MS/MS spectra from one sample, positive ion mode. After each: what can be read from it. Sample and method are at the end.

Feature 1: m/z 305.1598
111.0077 : 0.038
129.0182 : 1.000 "C5H5O4+ (C9H20O3 lost)"
139.0027 : 0.048
147.0291 : 0.022
147.0441 : 0.057 "C9H7O2+ (C5H18O5 lost)"
148.0475 : 0.057
149.0598 : 0.029
157.0133 : 0.084 "C6H5O5+ (C8H20O2 lost)"
185.0810 : 0.369 "C9H13O4+ (C5H12O3 lost)"
203.0915 : 0.022
224.1153 : 0.105
227.1434 : 0.029
242.1259 : 0.044
270.1208 : 0.030
273.1487 : 0.024
287.1647 : 0.023
287.2010 : 0.020
288.1313 : 0.038
Best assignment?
Tentatively 5-butoxy-3-butoxycarbonyl-3-hydroxy-5-oxopentanoic acid, CCCCOC(=O)CC(O)(CC(=O)O)C(=O)OCCCC or a related isomer (C14H24O7, [M+H]+). Likely class: Carboxylic acids and derivatives. (p = 0.52). Elutes at 9.1 min.
Possible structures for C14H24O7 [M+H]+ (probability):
- 5-butoxy-3-butoxycarbonyl-3-hydroxy-5-oxopentanoic acid, CCCCOC(=O)CC(O)(CC(=O)O)C(=O)OCCCC, p=30%
- 1,3-Dibutyl citrate, CCCCOC(=O)CC(O)(CC(=O)OCCCC)C(=O)O, p=22%
- CCCCOC(=O)CC(O)(CC(=O)OCC)C(=O)OCC, p=3%
- something else, p=45%

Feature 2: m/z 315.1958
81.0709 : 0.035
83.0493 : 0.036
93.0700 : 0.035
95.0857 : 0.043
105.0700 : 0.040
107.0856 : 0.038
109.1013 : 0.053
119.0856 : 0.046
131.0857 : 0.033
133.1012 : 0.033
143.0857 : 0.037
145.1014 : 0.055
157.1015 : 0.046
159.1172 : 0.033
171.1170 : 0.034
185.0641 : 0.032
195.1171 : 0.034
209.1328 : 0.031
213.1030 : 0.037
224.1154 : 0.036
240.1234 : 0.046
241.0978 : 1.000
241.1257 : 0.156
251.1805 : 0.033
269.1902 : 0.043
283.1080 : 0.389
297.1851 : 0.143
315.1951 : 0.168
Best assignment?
Ion formula C20H27O3+; adduct and structure open. Much of the strong signal is not assigned to this ion. Elutes at 9.2 min.

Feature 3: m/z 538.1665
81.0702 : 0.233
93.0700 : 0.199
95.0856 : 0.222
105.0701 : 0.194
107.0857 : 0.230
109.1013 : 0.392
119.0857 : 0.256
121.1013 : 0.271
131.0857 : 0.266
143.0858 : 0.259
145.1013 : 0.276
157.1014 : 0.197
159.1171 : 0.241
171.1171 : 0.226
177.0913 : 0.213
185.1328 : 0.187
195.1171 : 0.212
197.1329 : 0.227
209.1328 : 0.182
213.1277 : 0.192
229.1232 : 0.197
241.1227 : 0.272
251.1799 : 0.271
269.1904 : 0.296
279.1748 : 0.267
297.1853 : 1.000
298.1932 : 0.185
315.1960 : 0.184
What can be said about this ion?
Fragments with one fitting formula: 171.1171 C13H15+, 159.1171 C12H15+, 157.1014 C12H13+, 145.1013 C11H13+, 143.0858 C11H11+, 131.0857 C10H11+, 121.1013 C9H13+, 119.0857 C9H11+, 109.1013 C8H13+, 107.0857 C8H11+, 105.0701 C8H9+, 95.0856 C7H11+, 93.0700 C7H9+, 81.0702 C6H9+. Formula: undetermined. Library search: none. Elutes at 9.4 min.

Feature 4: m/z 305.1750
81.0701 : 0.032
93.0700 : 0.035
105.0700 : 0.036
107.0856 : 0.047 "C8H11+ (C10H14O4 lost)"
111.0078 : 0.038
119.0857 : 0.038
127.0756 : 0.041 "C7H11O2+ (C11H14O2 lost)"
129.0183 : 1.000 "C5H5O4+ (C13H20 lost)"
131.0857 : 0.043 "C10H11+ (C8H14O4 lost)"
139.0027 : 0.047
143.0857 : 0.080 "C11H11+ (C7H14O4 lost)"
145.1013 : 0.042 "C11H13+ (C7H12O4 lost)"
147.0806 : 0.047 "C10H11O+ (C8H14O3 lost)"
149.0963 : 0.045 "C10H13O+ (C8H12O3 lost)"
157.0134 : 0.076
157.1014 : 0.042 "C12H13+ (C6H12O4 lost)"
185.0812 : 0.358 "C9H13O4+ (C9H12 lost)"
185.1325 : 0.045 "C14H17+ (C4H8O4 lost)"
195.1171 : 0.051 "C15H15+ (C3H10O4 lost)"
199.1483 : 0.038
209.1328 : 0.079 "C16H17+ (C2H8O4 lost)"
213.1278 : 0.039
227.1434 : 0.146 "C16H19O+ (C2H6O3 lost)"
245.1540 : 0.037
255.1383 : 0.079 "C17H19O2+ (CH6O2 lost)"
287.1647 : 0.075 "C18H23O3+ (H2O lost)"
287.2008 : 0.054
305.1751 : 0.094 "C18H25O4+ precursor"
Which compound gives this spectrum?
Ion formula C18H25O4+; adduct and structure open. A better scan would help confirm this. (p = 0.98). Elutes at 9.5 min.

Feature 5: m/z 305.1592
111.0077 : 0.038
129.0182 : 1.000 "C5H5O4+ (C9H20O3 lost)"
139.0026 : 0.061
147.0288 : 0.070 "C5H7O5+ (C9H18O2 lost)"
147.0440 : 0.046 "C9H7O2+ (C5H18O5 lost)"
148.0474 : 0.046
157.0133 : 0.108 "C6H5O5+ (C8H20O2 lost)"
185.0809 : 0.312 "C9H13O4+ (C5H12O3 lost)"
203.0914 : 0.036
224.1153 : 0.090
228.1960 : 0.081
242.1258 : 0.027
270.1207 : 0.034
288.1313 : 0.034
Which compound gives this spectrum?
Tentatively 5-butoxy-3-butoxycarbonyl-3-hydroxy-5-oxopentanoic acid, CCCCOC(=O)CC(O)(CC(=O)O)C(=O)OCCCC or a related isomer (C14H24O7, [M+H]+). (p = 0.52). Elutes at 8.6 min.
Possible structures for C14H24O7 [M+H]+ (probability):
- 5-butoxy-3-butoxycarbonyl-3-hydroxy-5-oxopentanoic acid, CCCCOC(=O)CC(O)(CC(=O)O)C(=O)OCCCC, p=31%
- 1,3-Dibutyl citrate, CCCCOC(=O)CC(O)(CC(=O)OCCCC)C(=O)O, p=22%
- CCCCOC(=O)CC(O)(CC(=O)OCC)C(=O)OCC, p=3%
- something else, p=44%

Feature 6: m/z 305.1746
111.0077 : 0.039
129.0183 : 1.000 "C5H5O4+ (C13H20 lost)"
139.0027 : 0.044
147.0441 : 0.086 "C9H7O2+ (C9H18O2 lost)"
148.0475 : 0.092
149.0598 : 0.030
150.0633 : 0.024
157.0134 : 0.080
185.0810 : 0.342 "C9H13O4+ (C9H12 lost)"
224.1153 : 0.109
227.1436 : 0.024
242.1260 : 0.050
270.1208 : 0.038
273.1485 : 0.022
287.1652 : 0.020
288.1315 : 0.048
305.1764 : 0.044 "C18H25O4+ precursor"
Annotation?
Ion formula C18H25O4+; adduct and structure open. A better scan would help confirm this. (p = 0.95). Elutes at 9.1 min.

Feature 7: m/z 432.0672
93.0700 : 0.591 "C7H9+"
105.0700 : 0.341 "C8H9+"
119.0493 : 0.169 "C8H7O+"
121.0649 : 0.207 "C8H9O+"
147.0444 : 0.133 "C9H7O2+"
149.0600 : 0.424 "C9H9O2+"
150.0678 : 0.149 "C9H10O2+•"
151.0756 : 0.088 "C9H11O2+"
195.1171 : 0.122 "C15H15+"
197.1327 : 0.106 "C15H17+"
207.1177 : 0.067
208.0883 : 0.070
209.0963 : 0.224 "C15H13O+"
213.1276 : 0.127 "C15H17O+"
223.1122 : 0.656
224.1199 : 0.140
225.1279 : 0.342
241.1227 : 0.271
242.1305 : 0.312
251.1073 : 0.060
255.1018 : 0.069
269.1178 : 0.098
270.1255 : 0.425
345.9775 : 0.073
369.0352 : 0.271 "C17H14BrN4O+ (CH5NO2 lost)"
397.0301 : 0.827 "C18H14BrN4O2+ (H2O + NH3 lost)"
415.0407 : 1.000 "C18H16BrN4O3+ (NH3 lost)"
432.0677 : 0.094 "C18H19BrN5O3+ precursor"
Which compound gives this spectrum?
Ion formula probably C18H19BrN5O3+. (p = 0.65). Elutes at 9.4 min.

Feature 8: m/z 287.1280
81.0700 : 0.032
93.0699 : 0.023
105.0700 : 0.025
107.0856 : 0.104 "C8H11+ (C9H8O4 lost)"
111.0077 : 0.056 "C5H3O3+ (C12H16O lost)"
113.0598 : 0.028
129.0183 : 1.000 "C5H5O4+ (C12H14 lost)"
135.0806 : 0.098 "C9H11O+ (C8H8O3 lost)"
139.0026 : 0.048
147.0442 : 0.900 "C9H7O2+ (C8H12O2 lost)"
149.0599 : 0.309 "C9H9O2+ (C8H10O2 lost)"
155.0856 : 0.028
157.0133 : 0.057
163.0755 : 0.118 "C10H11O2+ (C7H8O2 lost)"
167.1069 : 0.077 "C10H15O2+ (C7H4O2 lost)"
173.0599 : 0.072 "C11H9O2+ (C6H10O2 lost)"
185.0811 : 0.129 "C9H13O4+ (C8H6 lost)"
195.1015 : 0.047 "C11H15O3+ (C6H4O lost)"
195.1172 : 0.051 "C15H15+ (C2H4O4 lost)"
197.0965 : 0.026
197.1326 : 0.044 "C15H17+ (C2H2O4 lost)"
208.0885 : 0.152 "C15H12O+•"
223.1121 : 0.840 "C16H15O+ (CH2O2 + H2O lost)"
225.1276 : 0.102 "C16H17O+ (CH2O3 lost)"
227.1276 : 0.034
241.1225 : 0.125 "C16H17O2+ (CH2O2 lost)"
269.1178 : 0.057 "C17H17O3+ (H2O lost)"
287.1303 : 0.049 "C17H19O4+ precursor"
What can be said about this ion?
Ion formula C17H19O4+; adduct and structure open. A better scan would help confirm this. (p = 0.94). Elutes at 8.8 min.

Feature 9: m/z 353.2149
81.0701 : 0.042 "C6H9+"
93.0699 : 0.023
95.0856 : 0.051 "C7H11+"
103.0754 : 0.229 "C5H11O2+"
107.0856 : 0.039
109.1013 : 0.064 "C8H13+"
119.0857 : 0.024
121.1012 : 0.057 "C9H13+"
123.1169 : 0.075 "C9H15+"
133.1013 : 0.031
135.1169 : 0.087 "C10H15+"
147.1170 : 0.034
149.1326 : 0.064 "C11H17+"
159.1171 : 0.020
161.1329 : 0.025
173.0993 : 0.022
175.1482 : 0.026
193.1222 : 0.031
225.1303 : 0.025
231.2110 : 0.117 "C17H27+ (C3H6O3S lost)"
251.0470 : 0.044
257.2268 : 0.066 "C19H29+ (CH4O3S lost)"
307.2094 : 1.000 "C19H31OS+ (CH2O2 lost)"
Best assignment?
C20H33O3S+; most likely C20H32O3S as [M+H]+. No structure assigned. (p = 0.87). Elutes at 9.2 min.

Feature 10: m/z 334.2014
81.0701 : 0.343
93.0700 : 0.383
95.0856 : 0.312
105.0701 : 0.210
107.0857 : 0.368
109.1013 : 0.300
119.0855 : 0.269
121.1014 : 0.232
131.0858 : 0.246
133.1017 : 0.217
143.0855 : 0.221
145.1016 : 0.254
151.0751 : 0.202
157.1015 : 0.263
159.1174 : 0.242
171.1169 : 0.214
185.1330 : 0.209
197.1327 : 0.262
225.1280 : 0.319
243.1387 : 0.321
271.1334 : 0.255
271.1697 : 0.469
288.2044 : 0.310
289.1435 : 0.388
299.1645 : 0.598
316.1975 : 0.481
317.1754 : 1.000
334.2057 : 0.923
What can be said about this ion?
Precursor loses NH3 to 317.1754, H2O + NH3 to 299.1645, C2H7N to 289.1435, C3H9NO2 to 243.1387. Fragments with one fitting formula: 171.1169 C13H15+, 159.1174 C12H15+, 157.1015 C12H13+, 145.1016 C11H13+, 143.0855 C11H11+, 133.1017 C10H13+, 131.0858 C10H11+, 121.1014 C9H13+, 119.0855 C9H11+, 109.1013 C8H13+, 107.0857 C8H11+, 105.0701 C8H9+, 95.0856 C7H11+, 93.0700 C7H9+, 81.0701 C6H9+. Formula: undetermined. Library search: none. Elutes at 8.8 min.

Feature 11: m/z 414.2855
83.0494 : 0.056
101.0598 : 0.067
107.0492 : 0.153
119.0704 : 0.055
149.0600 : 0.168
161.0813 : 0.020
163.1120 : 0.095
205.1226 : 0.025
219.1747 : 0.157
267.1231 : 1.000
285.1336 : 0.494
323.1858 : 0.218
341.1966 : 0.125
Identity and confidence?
Ion formula C22H40NO6+; adduct and structure open. Much of the strong signal is not assigned to this ion. Elutes at 9.4 min.

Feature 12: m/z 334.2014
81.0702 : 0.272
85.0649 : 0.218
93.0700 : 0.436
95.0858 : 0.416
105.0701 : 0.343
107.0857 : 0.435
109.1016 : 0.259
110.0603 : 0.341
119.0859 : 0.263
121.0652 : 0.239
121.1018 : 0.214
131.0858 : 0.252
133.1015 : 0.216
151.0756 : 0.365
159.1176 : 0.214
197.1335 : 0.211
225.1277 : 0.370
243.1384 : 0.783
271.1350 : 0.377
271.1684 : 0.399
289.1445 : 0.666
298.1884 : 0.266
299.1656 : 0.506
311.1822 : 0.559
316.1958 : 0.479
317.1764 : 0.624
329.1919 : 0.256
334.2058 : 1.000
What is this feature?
Precursor loses H2O + NH3 to 299.1656, C2H7N to 289.1445, C3H9NO2 to 243.1384. Fragments with one fitting formula: 151.0756 C9H11O2+, 133.1015 C10H13+, 131.0858 C10H11+, 121.0652 C8H9O+, 119.0859 C9H11+, 110.0603 C6H8NO+, 109.1016 C8H13+, 107.0857 C8H11+, 105.0701 C8H9+, 95.0858 C7H11+, 93.0700 C7H9+, 85.0649 C5H9O+, 81.0702 C6H9+. Formula: undetermined. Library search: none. Elutes at 8.5 min.

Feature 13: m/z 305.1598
111.0077 : 0.039
129.0183 : 1.000 "C5H5O4+ (C9H20O3 lost)"
139.0027 : 0.069
147.0288 : 0.024
157.0134 : 0.103 "C6H5O5+ (C8H20O2 lost)"
185.0810 : 0.377 "C9H13O4+ (C5H12O3 lost)"
203.0915 : 0.021
224.1153 : 0.028
Best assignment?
Tentatively 5-butoxy-3-butoxycarbonyl-3-hydroxy-5-oxopentanoic acid, CCCCOC(=O)CC(O)(CC(=O)O)C(=O)OCCCC or a related isomer (C14H24O7, [M+H]+). (p = 0.52). Elutes at 8.8 min.
Possible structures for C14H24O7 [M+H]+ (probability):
- 5-butoxy-3-butoxycarbonyl-3-hydroxy-5-oxopentanoic acid, CCCCOC(=O)CC(O)(CC(=O)O)C(=O)OCCCC, p=31%
- 1,3-Dibutyl citrate, CCCCOC(=O)CC(O)(CC(=O)OCCCC)C(=O)O, p=22%
- CCCCOC(=O)CC(O)(CC(=O)OCC)C(=O)OCC, p=3%
- something else, p=44%

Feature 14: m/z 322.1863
111.0077 : 0.041 "C5H3O3+"
129.0182 : 1.000 "C5H5O4+ (C9H23NO3 lost)"
139.0026 : 0.061
147.0288 : 0.033
157.0133 : 0.109 "C6H5O5+ (C8H23NO2 lost)"
185.0809 : 0.639
203.0914 : 0.087 "C9H15O5+ (C5H13NO2 lost)"
259.1538 : 0.062 "C13H23O5+ (CH5NO2 lost)"
Which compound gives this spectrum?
Tentatively 1,3-Dibutyl citrate, CCCCOC(=O)CC(O)(CC(=O)OCCCC)C(=O)O or a related isomer (C14H24O7, [M+NH4]+). (p = 0.51). Elutes at 8.8 min.
Possible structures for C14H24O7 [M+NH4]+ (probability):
- 1,3-Dibutyl citrate, CCCCOC(=O)CC(O)(CC(=O)OCCCC)C(=O)O, p=28%
- 5-butoxy-3-butoxycarbonyl-3-hydroxy-5-oxopentanoic acid, CCCCOC(=O)CC(O)(CC(=O)O)C(=O)OCCCC, p=9%
- something else, p=63%

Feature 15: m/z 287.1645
83.0493 : 0.086 "C5H7O+"
105.0700 : 0.105 "C8H9+ (C10H14O3 lost)"
111.0077 : 0.083 "C5H3O3+ (C13H20 lost)"
131.0856 : 0.178 "C10H11+ (C8H12O3 lost)"
139.0027 : 0.736
143.0857 : 0.174 "C11H11+ (C7H12O3 lost)"
147.0442 : 0.595 "C9H7O2+ (C9H16O lost)"
149.0599 : 0.299 "C9H9O2+ (C9H14O lost)"
157.0134 : 1.000
157.1014 : 0.124 "C12H13+ (C6H10O3 lost)"
159.0807 : 0.078 "C11H11O+ (C7H12O2 lost)"
167.0856 : 0.086 "C13H11+ (C5H12O3 lost)"
181.1014 : 0.090 "C14H13+ (C4H10O3 lost)"
183.1168 : 0.090 "C14H15+ (C4H8O3 lost)"
185.1326 : 0.140 "C14H17+ (C4H6O3 lost)"
194.1091 : 0.079
195.1170 : 0.321 "C15H15+ (C3H8O3 lost)"
199.1483 : 0.080 "C15H19+ (C3H4O3 lost)"
208.0884 : 0.078
209.1327 : 0.492 "C16H17+ (C2H6O3 lost)"
213.1276 : 0.173 "C15H17O+ (C3H6O2 lost)"
223.1121 : 0.456 "C16H15O+ (C2H8O2 lost)"
227.1434 : 0.482 "C16H19O+ (C2H4O2 lost)"
237.1277 : 0.157 "C17H17O+ (CH6O2 lost)"
241.1229 : 0.093 "C16H17O2+ (C2H6O lost)"
255.1383 : 0.360 "C17H19O2+ (CH4O lost)"
269.1539 : 0.181 "C18H21O2+ (H2O lost)"
287.1649 : 0.597 "C18H23O3+ precursor"
Which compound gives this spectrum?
Ion formula C18H23O3+; adduct and structure open. (p = 0.99). Elutes at 9.3 min.

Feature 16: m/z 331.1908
81.0701 : 0.546 "C6H9+"
85.1014 : 0.417 "C6H13+"
93.0700 : 0.451 "C7H9+"
95.0493 : 0.333 "C6H7O+"
95.0856 : 0.704 "C7H11+"
105.0700 : 0.404 "C8H9+"
107.0857 : 0.458 "C8H11+"
109.1013 : 0.464 "C8H13+"
113.0962 : 0.546 "C7H13O+"
119.0857 : 0.416 "C9H11+"
121.1013 : 0.579 "C9H13+"
131.0856 : 0.322 "C10H11+"
133.1014 : 0.343 "C10H13+ (C10H14O4 lost)"
139.1118 : 0.284 "C9H15O+ (C11H12O3 lost)"
145.1013 : 0.333 "C11H13+ (C9H14O4 lost)"
147.1169 : 0.353 "C11H15+ (C9H12O4 lost)"
157.1015 : 0.369 "C12H13+ (C8H14O4 lost)"
165.1275 : 0.273 "C11H17O+ (C9H10O3 lost)"
171.1170 : 0.378 "C13H15+ (C7H12O4 lost)"
183.1171 : 0.321 "C14H15+ (C6H12O4 lost)"
185.1173 : 0.298 "C10H17O3+ (C10H10O lost)"
267.1747 : 0.345 "C19H23O+ (CH2O2 + H2O lost)"
271.1696 : 0.307 "C18H23O2+ (C2H4O2 lost)"
277.2168 : 0.597
285.1848 : 0.403 "C19H25O2+ (CH2O2 lost)"
295.2272 : 0.845
313.1799 : 0.620 "C20H25O3+ (H2O lost)"
331.1903 : 1.000 "C20H27O4+ precursor"
Which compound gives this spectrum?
Ion formula C20H27O4+; adduct and structure open. (p = 1.00). Elutes at 9.3 min.

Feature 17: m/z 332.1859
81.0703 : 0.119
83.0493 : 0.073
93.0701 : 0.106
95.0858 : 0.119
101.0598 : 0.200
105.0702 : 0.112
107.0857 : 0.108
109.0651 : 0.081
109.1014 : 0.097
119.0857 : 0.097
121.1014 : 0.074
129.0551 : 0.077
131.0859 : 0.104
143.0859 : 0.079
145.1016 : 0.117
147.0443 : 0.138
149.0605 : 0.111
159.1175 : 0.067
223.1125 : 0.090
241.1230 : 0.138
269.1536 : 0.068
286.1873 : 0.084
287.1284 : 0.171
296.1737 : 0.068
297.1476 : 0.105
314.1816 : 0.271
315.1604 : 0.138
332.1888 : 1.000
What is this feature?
Precursor loses NH3 to 315.1604, H2O + NH3 to 297.1476, C2H7N to 287.1284, C3H9NO2 to 241.1230. Fragments with one fitting formula: 145.1016 C11H13+, 143.0859 C11H11+, 131.0859 C10H11+, 129.0551 C6H9O3+, 121.1014 C9H13+, 119.0857 C9H11+, 109.1014 C8H13+, 109.0651 C7H9O+, 107.0857 C8H11+, 105.0702 C8H9+, 101.0598 C5H9O2+, 95.0858 C7H11+, 93.0701 C7H9+, 83.0493 C5H7O+, 81.0703 C6H9+. Formula: undetermined. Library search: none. Elutes at 8.6 min.

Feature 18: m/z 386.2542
87.0442 : 0.355 "C4H7O2+"
89.0599 : 0.023
93.0701 : 0.026
95.0857 : 0.029
105.0701 : 0.028
107.0856 : 0.033
109.1014 : 0.031
121.0649 : 0.304 "C8H9O+"
121.1014 : 0.024
133.0862 : 0.036
145.1013 : 0.026
149.0965 : 0.023
157.1016 : 0.024
163.0755 : 0.111 "C10H11O2+"
177.1276 : 0.481 "C12H17O+ (piece *Cc1cc(C)c(O)c(C(C)(C)C)c1)"
207.1018 : 1.000 "C12H15O3+ (C8H21NO3 lost)"
219.1383 : 0.033
263.1646 : 0.212
313.1649 : 0.163 "C16H25O6+ (piece *c1cc(CCC(=O)OCCOCCOCCO)cc(C)c1O)"
351.2165 : 0.024
368.2271 : 0.020
Annotation?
Likely Cc1cc(CCC(=O)OCCOCCOCCO)cc(C(C)(C)C)c1O (C20H32O6, [M+NH4]+). (p = 0.79). Elutes at 9.0 min.
Possible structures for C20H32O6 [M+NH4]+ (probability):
- Cc1cc(CCC(=O)OCCOCCOCCO)cc(C(C)(C)C)c1O, p=79%
- something else, p=21%

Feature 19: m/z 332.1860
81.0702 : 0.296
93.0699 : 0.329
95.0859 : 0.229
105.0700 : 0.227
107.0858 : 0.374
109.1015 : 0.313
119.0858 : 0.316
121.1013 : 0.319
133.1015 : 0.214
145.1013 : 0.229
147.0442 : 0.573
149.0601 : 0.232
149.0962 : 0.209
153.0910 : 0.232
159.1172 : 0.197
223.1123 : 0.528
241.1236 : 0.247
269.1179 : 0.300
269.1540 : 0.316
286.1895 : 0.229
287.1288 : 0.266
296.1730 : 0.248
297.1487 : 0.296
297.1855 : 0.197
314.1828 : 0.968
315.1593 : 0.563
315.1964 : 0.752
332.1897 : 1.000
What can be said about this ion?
Precursor loses NH3 to 315.1593, H2O + NH3 to 297.1487, C2H7N to 287.1288, C3H9NO2 to 241.1236. Fragments with one fitting formula: 159.1172 C12H15+, 149.0962 C10H13O+, 145.1013 C11H13+, 133.1015 C10H13+, 121.1013 C9H13+, 119.0858 C9H11+, 109.1015 C8H13+, 107.0858 C8H11+, 105.0700 C8H9+, 95.0859 C7H11+, 93.0699 C7H9+, 81.0702 C6H9+. Formula: undetermined. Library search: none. Elutes at 8.9 min.

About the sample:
Source given for the study: environmental samples
MS platform: Q Exactive
Preparation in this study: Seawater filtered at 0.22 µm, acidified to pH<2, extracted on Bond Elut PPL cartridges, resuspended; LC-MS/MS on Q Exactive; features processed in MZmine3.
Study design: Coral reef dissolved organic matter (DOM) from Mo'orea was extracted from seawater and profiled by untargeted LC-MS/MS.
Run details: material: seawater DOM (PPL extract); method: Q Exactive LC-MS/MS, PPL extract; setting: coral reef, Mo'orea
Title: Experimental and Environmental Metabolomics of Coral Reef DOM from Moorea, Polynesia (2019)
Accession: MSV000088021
